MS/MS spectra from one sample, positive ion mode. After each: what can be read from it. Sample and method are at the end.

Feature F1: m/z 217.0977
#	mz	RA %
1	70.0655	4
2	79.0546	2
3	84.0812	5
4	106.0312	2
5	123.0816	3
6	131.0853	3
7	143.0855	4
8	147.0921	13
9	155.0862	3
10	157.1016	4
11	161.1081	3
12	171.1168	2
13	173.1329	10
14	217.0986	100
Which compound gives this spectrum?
Ion formula probably C12H13N2O2+. This scan alone may not settle the call. Estimated probability 0.69. RT 173 s.
Assigned peaks: m/z 70.0655 C4H8N+; m/z 79.0546 C6H7+; m/z 123.0816 C8H11O+ (loss of C4H2N2O); m/z 131.0853 C10H11+ (loss of C2H2N2O2); m/z 143.0855 C11H11+ (loss of CH2N2O2); m/z 147.0921 C9H11N2+ (loss of C3H2O2); m/z 161.1081 C10H13N2+ (loss of C2O2); m/z 217.0986 precursor
Ranked candidates for C12H12N2O2 [M+H]+: 4-Formyl-antipyrine, Cc1c(C=O)c(=O)n(-c2ccccc2)n1C 11%; other 89%

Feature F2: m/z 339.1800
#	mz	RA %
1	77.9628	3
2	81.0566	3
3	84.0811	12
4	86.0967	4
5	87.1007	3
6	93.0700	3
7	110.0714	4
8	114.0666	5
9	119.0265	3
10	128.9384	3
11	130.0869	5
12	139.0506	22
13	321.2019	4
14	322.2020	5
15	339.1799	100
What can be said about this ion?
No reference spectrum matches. No confident formula. Small ions: 139.0506 C6H7N2O2+, 130.0869 C6H12NO2+, 114.0666 C4H8N3O+, 110.0714 C5H8N3+, 93.0700 C7H9+, 86.0967 C5H12N+, 84.0811 C5H10N+. Often a marker: 110.0714 (histidine immonium), 86.0967 (leucine or isoleucine immonium), 84.0811 (lysine or pipecolate immonium); isomers are possible. RT 174 s.

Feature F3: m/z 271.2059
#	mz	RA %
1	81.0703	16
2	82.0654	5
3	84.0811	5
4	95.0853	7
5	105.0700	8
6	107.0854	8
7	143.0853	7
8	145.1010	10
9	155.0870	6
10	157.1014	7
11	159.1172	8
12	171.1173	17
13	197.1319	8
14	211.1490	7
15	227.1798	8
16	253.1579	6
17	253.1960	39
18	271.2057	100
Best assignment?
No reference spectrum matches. No confident formula. Precursor loses H2O to 253.1960. Small ions: 171.1173 C13H15+, 159.1172 C12H15+, 157.1014 C12H13+, 145.1010 C11H13+, 143.0853 C11H11+, 107.0854 C8H11+, 105.0700 C8H9+, 95.0853 C7H11+, 81.0703 C6H9+. RT 174 s.

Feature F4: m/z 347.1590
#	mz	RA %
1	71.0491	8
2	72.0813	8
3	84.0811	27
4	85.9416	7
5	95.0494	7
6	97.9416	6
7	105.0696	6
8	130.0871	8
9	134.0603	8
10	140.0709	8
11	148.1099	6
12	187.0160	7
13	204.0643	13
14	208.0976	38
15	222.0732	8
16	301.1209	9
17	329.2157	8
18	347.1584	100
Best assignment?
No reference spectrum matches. No confident formula. Small ions: 140.0709 C7H10NO2+, 130.0871 C6H12NO2+, 105.0696 C8H9+, 95.0494 C6H7O+, 84.0811 C5H10N+, 72.0813 C4H10N+, 71.0491 C4H7O+. Often a marker: 84.0811 (lysine or pipecolate immonium); isomers are possible. RT 175 s.

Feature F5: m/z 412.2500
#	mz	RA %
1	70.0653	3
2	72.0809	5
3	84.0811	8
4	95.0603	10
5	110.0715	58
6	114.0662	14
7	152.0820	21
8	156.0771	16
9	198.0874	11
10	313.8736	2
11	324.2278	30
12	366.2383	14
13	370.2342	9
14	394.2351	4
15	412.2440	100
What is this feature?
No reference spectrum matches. No confident formula. Small ions: 156.0771 C6H10N3O2+, 152.0820 C7H10N3O+, 114.0662 C4H8N3O+, 110.0715 C5H8N3+, 95.0603 C5H7N2+, 84.0811 C5H10N+, 72.0809 C4H10N+, 70.0653 C4H8N+. Often a marker: 110.0715 (histidine immonium); isomers are possible. RT 176 s.

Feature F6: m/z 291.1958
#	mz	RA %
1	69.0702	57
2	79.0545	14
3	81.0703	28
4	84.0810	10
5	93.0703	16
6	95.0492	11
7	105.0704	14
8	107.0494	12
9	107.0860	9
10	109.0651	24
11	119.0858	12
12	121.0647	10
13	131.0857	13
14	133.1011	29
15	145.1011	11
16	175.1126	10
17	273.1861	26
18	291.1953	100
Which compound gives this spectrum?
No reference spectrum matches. No confident formula. Precursor loses H2O to 273.1861. Small ions: 145.1011 C11H13+, 133.1011 C10H13+, 131.0857 C10H11+, 121.0647 C8H9O+, 119.0858 C9H11+, 109.0651 C7H9O+, 107.0860 C8H11+, 107.0494 C7H7O+, 105.0704 C8H9+, 95.0492 C6H7O+, 93.0703 C7H9+, 84.0810 C5H10N+, 81.0703 C6H9+, 79.0545 C6H7+, 69.0702 C5H9+. Often a marker: 84.0810 (lysine or pipecolate immonium); isomers are possible. RT 177 s.

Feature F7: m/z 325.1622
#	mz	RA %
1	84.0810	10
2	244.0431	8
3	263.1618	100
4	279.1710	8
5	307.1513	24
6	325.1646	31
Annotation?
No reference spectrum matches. No confident formula. Precursor loses H2O to 307.1513. Small ions: 84.0810 C5H10N+. RT 178 s.

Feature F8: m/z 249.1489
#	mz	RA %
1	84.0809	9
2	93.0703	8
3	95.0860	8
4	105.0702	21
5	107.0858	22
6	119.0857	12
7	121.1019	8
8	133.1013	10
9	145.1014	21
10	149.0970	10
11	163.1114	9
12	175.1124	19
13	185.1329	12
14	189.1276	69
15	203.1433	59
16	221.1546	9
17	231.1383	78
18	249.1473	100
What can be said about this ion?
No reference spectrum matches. No confident formula. Precursor loses H2O to 231.1383, CH2O2 to 203.1433, C2H4O2 to 189.1276, CH2O2 + H2O to 185.1329. Small ions: 145.1014 C11H13+, 133.1013 C10H13+, 121.1019 C9H13+, 119.0857 C9H11+, 107.0858 C8H11+, 105.0702 C8H9+, 95.0860 C7H11+, 93.0703 C7H9+, 84.0809 C5H10N+. RT 179 s.

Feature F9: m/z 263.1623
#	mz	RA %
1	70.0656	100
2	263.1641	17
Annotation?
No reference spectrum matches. No confident formula. Small ions: 70.0656 C4H8N+. Often a marker: 70.0656 (proline immonium); isomers are possible. RT 179 s.

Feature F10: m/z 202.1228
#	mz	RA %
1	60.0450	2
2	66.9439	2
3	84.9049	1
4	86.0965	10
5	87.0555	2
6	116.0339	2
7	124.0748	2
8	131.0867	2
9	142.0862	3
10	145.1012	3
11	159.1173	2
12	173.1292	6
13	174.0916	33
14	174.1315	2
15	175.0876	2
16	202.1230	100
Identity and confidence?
The ion is C13H16NO+. This scan alone may not settle the call. Estimated probability 0.93. RT 181 s.
Assigned peaks: m/z 60.0450 C2H6NO+; m/z 86.0965 C5H12N+; m/z 145.1012 C11H13+ (loss of C2H3NO); m/z 159.1173 C12H15+ (loss of HNCO); m/z 174.0916 C11H12NO+ (loss of C2H4); m/z 202.1230 precursor
Ranked candidates for C13H15NO [M+H]+: 6-ethoxy-2,4-dimethylquinoline, CCOc1ccc2nc(C)cc(C)c2c1 14%; 3-ethoxy-1,8-dimethylisoquinoline, CCOc1cc2cccc(C)c2c(C)n1 5%; 2-ethoxy-4,8-dimethylquinoline, CCOc1cc(C)c2cccc(C)c2n1 4%; other 77%

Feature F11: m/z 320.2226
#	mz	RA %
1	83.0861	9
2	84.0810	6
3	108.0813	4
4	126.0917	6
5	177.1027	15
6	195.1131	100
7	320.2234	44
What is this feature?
Ion formula probably C19H30NO3+. This scan alone may not settle the call. Much of the strong signal is not assigned to this ion. RT 182 s.

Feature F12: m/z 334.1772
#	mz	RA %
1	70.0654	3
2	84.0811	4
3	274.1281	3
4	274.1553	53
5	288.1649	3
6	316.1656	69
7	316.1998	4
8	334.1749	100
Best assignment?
C17H24N3O4+; most likely C17H23N3O4 as [M+H]+. No structure assigned. Estimated probability 0.88. RT 182 s.
Assigned peaks: m/z 70.0654 C4H8N+; m/z 84.0811 C5H10N+; m/z 274.1553 C15H20N3O2+ (loss of C2H4O2); m/z 316.1656 C17H22N3O3+ (loss of H2O); m/z 334.1749 precursor

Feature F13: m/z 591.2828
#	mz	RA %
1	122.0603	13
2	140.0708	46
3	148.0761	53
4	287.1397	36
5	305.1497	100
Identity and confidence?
Ion formula probably C32H39N4O7+. Estimated probability 0.65. RT 184 s.
Assigned peaks: m/z 122.0603 C7H8NO+; m/z 140.0708 C7H10NO2+; m/z 148.0761 C9H10NO+; m/z 287.1397 C16H19N2O3+; m/z 305.1497 C16H21N2O4+

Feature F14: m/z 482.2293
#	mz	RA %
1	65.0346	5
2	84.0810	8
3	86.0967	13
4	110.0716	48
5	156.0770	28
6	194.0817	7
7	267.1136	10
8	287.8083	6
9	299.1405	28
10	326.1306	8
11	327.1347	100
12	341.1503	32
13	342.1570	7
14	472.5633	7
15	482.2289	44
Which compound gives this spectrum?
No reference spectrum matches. Formula candidates: C26H32N3O6+ (91% of fragment height). Small ions: 156.0770 C6H10N3O2+, 110.0716 C5H8N3+, 86.0967 C5H12N+, 84.0810 C5H10N+. Often a marker: 110.0716 (histidine immonium); isomers are possible. RT 184 s.

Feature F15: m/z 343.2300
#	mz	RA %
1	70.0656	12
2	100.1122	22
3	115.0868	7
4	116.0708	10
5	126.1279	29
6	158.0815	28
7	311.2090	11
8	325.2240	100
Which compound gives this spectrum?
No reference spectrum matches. No confident formula. Small ions: 126.1279 C8H16N+, 116.0708 C5H10NO2+, 115.0868 C5H11N2O+, 100.1122 C6H14N+, 70.0656 C4H8N+. RT 184 s.

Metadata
Species: Mus musculus
MS platform: Q Exactive
Study design: Male C57BL/6N mice were immunized with heat-killed Mycobacterium vaccae or vehicle, then kept under normal light:dark cycles or chronic disruption of rhythms, with some exposed to social defeat. Fecal metabolomes were profiled by LC-MS/MS on days -1, 48 and 62 to test effects of immunization and rhythm disruption.
Setting: chronic disruption of rhythms
Treatment: heat-killed Mycobacterium vaccae immunization (vs vehicle)
Strain: C57BL/6N
Latitude and longitude as deposited: 40.10 N, 107.25 W
Material: feces
Social defeat: SHC
Method: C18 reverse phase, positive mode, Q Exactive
Time: day 62
Dataset: ONR Primary - Stool
